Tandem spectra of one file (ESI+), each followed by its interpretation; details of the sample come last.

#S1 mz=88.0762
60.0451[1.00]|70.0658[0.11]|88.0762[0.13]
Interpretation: C4H10NO+; most likely C4H9NO as [M+H]+. No structure assigned. RT = 720 s.
Peak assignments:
  60.0451 C2H6NO+ (loss of C2H4)
  70.0658 C4H8N+ (loss of H2O)
  88.0762 C4H10NO+ (precursor)
Chance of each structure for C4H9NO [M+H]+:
  N-ethylacetamide, CCNC(C)=O 32%
  Butyramide, CCCC(N)=O 8%
  other 60%

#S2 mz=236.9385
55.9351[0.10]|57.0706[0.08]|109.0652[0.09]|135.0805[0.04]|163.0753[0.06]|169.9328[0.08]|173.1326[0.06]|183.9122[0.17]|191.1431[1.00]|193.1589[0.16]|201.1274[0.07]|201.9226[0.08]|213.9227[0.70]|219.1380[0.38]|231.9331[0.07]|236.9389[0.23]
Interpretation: Likely inorganic or metal-containing ion. This scan alone may not settle the call. RT = 720 s

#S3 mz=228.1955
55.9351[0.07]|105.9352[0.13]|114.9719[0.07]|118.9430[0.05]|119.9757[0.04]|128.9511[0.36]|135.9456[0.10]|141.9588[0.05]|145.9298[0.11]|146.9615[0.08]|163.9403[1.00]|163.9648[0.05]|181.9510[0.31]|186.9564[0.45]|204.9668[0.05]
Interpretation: Likely inorganic or metal-containing ion. RT = 721 s

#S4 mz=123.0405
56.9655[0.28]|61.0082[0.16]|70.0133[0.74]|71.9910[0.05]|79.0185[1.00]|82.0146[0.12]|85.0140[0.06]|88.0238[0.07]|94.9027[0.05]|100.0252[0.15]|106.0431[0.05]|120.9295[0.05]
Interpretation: Probably not a sample metabolite as such: magnesium adduct ion, MgC4H7N2O+. RT = 721 s

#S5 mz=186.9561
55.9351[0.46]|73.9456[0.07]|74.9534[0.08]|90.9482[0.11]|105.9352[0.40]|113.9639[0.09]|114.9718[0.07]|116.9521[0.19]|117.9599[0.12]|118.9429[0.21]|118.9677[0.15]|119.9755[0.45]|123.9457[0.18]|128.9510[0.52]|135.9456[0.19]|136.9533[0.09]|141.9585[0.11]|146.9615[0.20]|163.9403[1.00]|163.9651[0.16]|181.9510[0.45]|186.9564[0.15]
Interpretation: Likely inorganic or metal-containing ion. RT = 721 s

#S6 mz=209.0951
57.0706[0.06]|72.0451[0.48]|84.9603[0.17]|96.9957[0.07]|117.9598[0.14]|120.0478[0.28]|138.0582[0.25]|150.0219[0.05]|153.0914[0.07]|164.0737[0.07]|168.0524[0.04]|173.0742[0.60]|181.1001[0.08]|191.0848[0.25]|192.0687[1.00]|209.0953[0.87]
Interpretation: Best ion formula, uncertain: C7H17N2O3S+. This spectrum alone may not be enough to confirm it. RT = 722 s.
Peak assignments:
  57.0706 C4H9+
  72.0451 C3H6NO+
  96.9957 CH5O3S+
  120.0478 C4H10NOS+ (loss of C3H7NO2)
  138.0582 C4H12NO2S+ (loss of C3H5NO)
  150.0219 C4H8NO3S+ (loss of C3H9N)
  164.0737 C6H14NO2S+ (loss of CH3NO)
  173.0742 C7H13N2OS+ (loss of 2 H2O)
  181.1001 C6H17N2O2S+ (loss of CO)
  191.0848 C7H15N2O2S+ (loss of H2O)
  192.0687 C7H14NO3S+ (loss of NH3)
  209.0953 C7H17N2O3S+ (precursor)

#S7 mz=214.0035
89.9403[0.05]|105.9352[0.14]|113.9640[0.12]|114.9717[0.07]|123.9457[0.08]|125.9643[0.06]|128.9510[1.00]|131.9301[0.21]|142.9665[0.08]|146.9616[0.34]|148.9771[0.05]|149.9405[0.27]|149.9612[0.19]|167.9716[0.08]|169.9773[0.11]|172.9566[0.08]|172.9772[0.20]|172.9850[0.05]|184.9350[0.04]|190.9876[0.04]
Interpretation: Likely inorganic or metal-containing ion. RT = 722 s

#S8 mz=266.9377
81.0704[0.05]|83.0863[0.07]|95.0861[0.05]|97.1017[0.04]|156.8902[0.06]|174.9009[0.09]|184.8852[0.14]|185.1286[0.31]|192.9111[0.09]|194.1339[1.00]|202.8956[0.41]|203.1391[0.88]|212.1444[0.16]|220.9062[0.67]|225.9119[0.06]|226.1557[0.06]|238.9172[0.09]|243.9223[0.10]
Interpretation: Likely inorganic or metal-containing ion. This scan alone may not settle the call. RT = 723 s

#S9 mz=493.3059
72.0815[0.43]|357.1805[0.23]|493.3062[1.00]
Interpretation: Best ion formula, uncertain: C30H41N2O4+. This scan alone may not settle the call. RT = 723 s.
Peak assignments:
  72.0815 C4H10N+
  357.1805 C20H25N2O4+
  493.3062 C30H41N2O4+ (precursor)

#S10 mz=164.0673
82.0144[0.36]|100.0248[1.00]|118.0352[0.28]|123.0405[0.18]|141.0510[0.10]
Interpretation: Probably not a sample metabolite as such: magnesium adduct ion, MgC6H10N3O+. RT = 724 s

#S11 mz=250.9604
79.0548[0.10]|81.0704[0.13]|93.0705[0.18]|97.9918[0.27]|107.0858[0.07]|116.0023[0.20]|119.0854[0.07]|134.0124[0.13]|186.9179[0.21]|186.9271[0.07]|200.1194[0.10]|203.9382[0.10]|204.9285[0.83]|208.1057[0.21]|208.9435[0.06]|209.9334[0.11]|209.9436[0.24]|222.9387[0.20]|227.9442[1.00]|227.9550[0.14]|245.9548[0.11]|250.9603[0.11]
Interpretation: Likely inorganic or metal-containing ion. RT = 724 s

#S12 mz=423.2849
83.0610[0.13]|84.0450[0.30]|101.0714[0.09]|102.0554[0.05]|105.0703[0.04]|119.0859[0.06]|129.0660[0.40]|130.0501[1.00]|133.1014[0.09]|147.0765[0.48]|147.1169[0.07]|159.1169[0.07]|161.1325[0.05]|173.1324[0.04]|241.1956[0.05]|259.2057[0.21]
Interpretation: C23H39N2O5+; most likely C23H38N2O5 as [M+H]+. No structure assigned. Class: Carboxylic acids and derivatives. RT = 724 s.
Peak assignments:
  83.0610 C4H7N2+
  84.0450 C4H6NO+
  101.0714 C4H9N2O+
  102.0554 C4H8NO2+
  105.0703 C8H9+
  119.0859 C9H11+
  129.0660 C5H9N2O2+
  130.0501 C5H8NO3+
  133.1014 C10H13+
  147.0765 C5H11N2O3+
  147.1169 C11H15+
  159.1169 C12H15+
  161.1325 C12H17+
  173.1324 C13H17+
  241.1956 C18H25+
  259.2057 C18H27O+

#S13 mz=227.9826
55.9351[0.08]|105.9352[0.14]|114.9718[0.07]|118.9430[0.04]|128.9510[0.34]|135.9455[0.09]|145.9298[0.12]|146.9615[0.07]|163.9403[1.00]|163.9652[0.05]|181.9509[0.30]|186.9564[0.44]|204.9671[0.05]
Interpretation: Likely inorganic or metal-containing ion. RT = 725 s

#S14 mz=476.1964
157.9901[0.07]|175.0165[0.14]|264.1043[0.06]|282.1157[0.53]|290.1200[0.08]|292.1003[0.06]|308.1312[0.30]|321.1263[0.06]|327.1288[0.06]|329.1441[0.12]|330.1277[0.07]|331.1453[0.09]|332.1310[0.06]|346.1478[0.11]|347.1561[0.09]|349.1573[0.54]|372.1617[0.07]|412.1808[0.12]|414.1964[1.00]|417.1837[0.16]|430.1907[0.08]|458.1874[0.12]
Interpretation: Precursor loses H2O to 458.1874, CH2O2 + H2O to 412.1808. Ranked ion formulas (unconfirmed): C21H36NO7P2+ (100% of fragment height). The first would be C21H35NO7P2 as [M+H]+. If C21H36NO7P2+: assigned ions: 458.1874 C21H34NO6P2+, 430.1907 C20H34NO5P2+, 414.1964 C20H34NO4P2+, 412.1808 C20H32NO4P2+, 349.1573 C19H26O4P+, 347.1561 C16H29O4P2+, 331.1453 C12H29O6P2+, 330.1277 C18H21NO3P+, 329.1441 C16H27O3P2+, 327.1288 C16H25O3P2+, 321.1263 C17H22O4P+, 175.0165 C6H8O4P+. RT = 726 s

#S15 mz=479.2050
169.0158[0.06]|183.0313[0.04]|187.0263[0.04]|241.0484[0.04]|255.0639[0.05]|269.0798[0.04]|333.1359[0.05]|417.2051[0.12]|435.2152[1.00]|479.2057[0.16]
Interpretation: No confident match or formula. RT = 726 s

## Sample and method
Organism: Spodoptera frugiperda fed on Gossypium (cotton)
Mass spectrometer: Q Exactive
Preparation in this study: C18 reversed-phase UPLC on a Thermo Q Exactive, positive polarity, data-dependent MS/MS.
Material: larval midgut content
Method: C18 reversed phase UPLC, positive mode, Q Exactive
Project: Massive Cotton pos gutcontent faeces
Accession: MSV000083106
